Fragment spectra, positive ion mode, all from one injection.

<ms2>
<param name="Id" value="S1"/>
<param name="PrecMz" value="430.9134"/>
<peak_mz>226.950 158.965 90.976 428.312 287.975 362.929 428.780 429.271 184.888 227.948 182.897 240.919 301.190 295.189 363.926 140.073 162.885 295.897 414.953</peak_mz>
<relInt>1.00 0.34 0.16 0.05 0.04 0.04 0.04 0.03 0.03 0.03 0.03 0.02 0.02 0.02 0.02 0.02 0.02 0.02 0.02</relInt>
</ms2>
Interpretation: Likely inorganic or metal-containing ion. Confidence 0.80. tR 14.5 min.

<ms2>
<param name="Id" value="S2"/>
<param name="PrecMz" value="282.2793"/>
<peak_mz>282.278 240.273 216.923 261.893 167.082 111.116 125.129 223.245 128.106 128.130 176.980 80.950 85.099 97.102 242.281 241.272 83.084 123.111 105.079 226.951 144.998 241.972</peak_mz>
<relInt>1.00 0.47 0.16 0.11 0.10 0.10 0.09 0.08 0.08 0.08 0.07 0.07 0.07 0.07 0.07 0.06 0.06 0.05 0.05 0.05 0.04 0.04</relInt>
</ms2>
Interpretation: Peaks explained: 128.106 C7H14NO+, 111.116 C8H15+, 97.102 C7H13+. Ion formula probably C18H36NO+. tR 14.5 min.

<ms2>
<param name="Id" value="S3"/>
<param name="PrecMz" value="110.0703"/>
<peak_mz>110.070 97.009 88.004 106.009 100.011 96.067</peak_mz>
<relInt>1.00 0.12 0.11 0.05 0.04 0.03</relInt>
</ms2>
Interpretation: Likely formula C5H7N3 ([M+H]+, ion C5H8N3+). tR 14.5 min.

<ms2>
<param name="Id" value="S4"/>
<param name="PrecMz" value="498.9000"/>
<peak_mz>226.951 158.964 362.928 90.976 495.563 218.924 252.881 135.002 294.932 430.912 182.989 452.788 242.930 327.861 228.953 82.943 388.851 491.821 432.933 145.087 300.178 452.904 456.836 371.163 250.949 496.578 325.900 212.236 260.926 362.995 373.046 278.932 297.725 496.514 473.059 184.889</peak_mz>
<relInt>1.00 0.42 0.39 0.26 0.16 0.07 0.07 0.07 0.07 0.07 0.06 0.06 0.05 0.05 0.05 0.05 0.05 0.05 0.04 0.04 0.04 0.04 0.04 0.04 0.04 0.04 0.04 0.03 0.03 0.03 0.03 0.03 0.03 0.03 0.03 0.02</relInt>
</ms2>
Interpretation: Likely inorganic or metal-containing ion. Confidence 0.80. tR 14.5 min.

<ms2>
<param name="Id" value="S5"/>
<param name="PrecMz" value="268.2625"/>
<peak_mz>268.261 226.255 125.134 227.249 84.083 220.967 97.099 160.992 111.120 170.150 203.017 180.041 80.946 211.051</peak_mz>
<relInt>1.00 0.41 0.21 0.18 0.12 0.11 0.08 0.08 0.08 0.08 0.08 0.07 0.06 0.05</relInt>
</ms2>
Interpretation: Ion formula probably C17H34NO+. tR 14.5 min.

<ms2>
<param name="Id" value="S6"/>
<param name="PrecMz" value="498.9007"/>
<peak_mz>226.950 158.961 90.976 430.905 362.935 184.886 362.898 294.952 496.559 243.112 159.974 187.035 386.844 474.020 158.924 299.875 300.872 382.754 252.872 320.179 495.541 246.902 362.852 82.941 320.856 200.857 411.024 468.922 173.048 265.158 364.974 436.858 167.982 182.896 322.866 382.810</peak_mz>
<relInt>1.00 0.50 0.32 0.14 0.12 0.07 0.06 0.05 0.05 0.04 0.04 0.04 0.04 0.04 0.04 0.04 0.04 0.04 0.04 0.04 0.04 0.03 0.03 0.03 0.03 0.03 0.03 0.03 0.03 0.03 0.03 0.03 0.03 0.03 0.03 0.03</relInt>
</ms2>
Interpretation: Likely inorganic or metal-containing ion. A better scan would help confirm this. Confidence 0.78. tR 14.5 min.

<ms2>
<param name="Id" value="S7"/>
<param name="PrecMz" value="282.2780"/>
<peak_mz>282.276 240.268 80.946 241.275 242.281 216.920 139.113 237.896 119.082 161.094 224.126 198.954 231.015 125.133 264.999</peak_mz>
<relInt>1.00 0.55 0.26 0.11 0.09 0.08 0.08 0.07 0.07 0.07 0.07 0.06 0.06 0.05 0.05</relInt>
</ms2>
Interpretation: Precursor loses C2H2O to 240.268. Ion formula probably C18H36NO+. A better scan would help confirm this. tR 14.5 min.

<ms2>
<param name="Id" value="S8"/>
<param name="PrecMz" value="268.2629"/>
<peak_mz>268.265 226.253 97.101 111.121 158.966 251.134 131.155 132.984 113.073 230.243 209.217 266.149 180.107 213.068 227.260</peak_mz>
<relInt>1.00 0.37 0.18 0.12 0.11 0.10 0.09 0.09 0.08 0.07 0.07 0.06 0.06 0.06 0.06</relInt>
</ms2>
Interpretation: Precursor loses C2H2O to 226.253. The ion is C17H34NO+. A better scan would help confirm this. tR 14.5 min.

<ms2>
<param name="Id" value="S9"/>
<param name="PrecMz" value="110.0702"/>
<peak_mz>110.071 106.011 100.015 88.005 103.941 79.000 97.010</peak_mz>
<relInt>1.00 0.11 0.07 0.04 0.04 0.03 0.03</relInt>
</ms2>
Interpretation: The ion is C5H8N3+. A better scan would help confirm this. tR 14.5 min.

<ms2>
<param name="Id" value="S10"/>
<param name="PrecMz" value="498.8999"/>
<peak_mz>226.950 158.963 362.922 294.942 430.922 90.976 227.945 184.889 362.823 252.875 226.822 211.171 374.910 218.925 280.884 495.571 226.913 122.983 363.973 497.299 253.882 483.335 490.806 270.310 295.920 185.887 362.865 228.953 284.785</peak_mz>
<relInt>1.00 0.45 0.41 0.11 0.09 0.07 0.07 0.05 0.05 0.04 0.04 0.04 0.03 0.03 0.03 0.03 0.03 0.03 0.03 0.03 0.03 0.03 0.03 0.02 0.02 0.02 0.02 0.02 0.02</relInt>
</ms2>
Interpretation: Likely inorganic or metal-containing ion. Confidence 0.80. tR 14.5 min.

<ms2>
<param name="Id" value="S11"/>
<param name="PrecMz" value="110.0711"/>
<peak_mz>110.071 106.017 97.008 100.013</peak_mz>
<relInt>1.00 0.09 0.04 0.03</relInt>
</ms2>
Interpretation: The ion is C5H8N3+. A better scan would help confirm this. tR 14.6 min.

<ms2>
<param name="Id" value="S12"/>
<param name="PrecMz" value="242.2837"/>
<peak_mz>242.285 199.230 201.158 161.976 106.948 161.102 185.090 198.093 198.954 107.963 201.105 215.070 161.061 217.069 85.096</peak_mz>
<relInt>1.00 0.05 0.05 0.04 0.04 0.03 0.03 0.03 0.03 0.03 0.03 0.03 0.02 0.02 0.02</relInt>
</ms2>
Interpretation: Ion formula probably C16H36N+. tR 14.6 min.

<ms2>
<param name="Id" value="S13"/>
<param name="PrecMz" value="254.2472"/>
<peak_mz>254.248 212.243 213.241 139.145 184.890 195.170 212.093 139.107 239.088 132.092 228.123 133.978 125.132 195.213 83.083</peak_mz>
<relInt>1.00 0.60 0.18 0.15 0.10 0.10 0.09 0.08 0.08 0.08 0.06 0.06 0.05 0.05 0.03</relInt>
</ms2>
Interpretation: Ion formula probably C16H32NO+. A better scan would help confirm this. Some main peaks are unassigned, so the spectrum may be mixed. tR 14.6 min.

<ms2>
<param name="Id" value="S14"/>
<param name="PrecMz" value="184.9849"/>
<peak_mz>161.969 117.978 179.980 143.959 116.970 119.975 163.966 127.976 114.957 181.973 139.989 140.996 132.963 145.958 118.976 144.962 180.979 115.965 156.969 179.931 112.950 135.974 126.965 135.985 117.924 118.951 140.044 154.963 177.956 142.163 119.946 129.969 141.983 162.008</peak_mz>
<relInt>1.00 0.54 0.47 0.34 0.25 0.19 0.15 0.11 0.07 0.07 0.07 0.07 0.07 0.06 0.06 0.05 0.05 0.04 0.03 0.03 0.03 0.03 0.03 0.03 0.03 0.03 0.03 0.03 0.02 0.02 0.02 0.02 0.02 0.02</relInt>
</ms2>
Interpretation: Likely inorganic or metal-containing ion. Confidence 0.80. tR 14.6 min.

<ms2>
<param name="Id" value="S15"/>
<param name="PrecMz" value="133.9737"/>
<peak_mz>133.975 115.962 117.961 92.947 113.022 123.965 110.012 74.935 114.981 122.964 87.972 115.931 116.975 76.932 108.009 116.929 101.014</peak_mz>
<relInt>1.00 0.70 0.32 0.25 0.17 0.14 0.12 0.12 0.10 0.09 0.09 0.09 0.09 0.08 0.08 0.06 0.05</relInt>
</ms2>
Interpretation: Likely inorganic or metal-containing ion. Confidence 0.80. tR 14.6 min.

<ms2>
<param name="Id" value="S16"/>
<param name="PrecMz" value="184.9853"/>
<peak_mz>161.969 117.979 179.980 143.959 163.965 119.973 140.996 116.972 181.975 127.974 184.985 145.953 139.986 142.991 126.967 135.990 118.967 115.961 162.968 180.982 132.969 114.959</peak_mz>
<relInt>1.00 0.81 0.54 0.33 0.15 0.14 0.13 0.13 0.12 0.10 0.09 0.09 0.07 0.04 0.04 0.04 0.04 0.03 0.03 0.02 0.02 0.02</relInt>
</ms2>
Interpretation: Likely inorganic or metal-containing ion. Confidence 0.80. tR 14.7 min.

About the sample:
Organism: Citrus sinensis
Instrument: maXis 4G
Preparation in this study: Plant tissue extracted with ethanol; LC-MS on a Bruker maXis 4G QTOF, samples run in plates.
Run details: genotype: rootstock: Swingle; material: Budwood; health: Sick; strain: Hamlin; hlb disease rating: 5
Title: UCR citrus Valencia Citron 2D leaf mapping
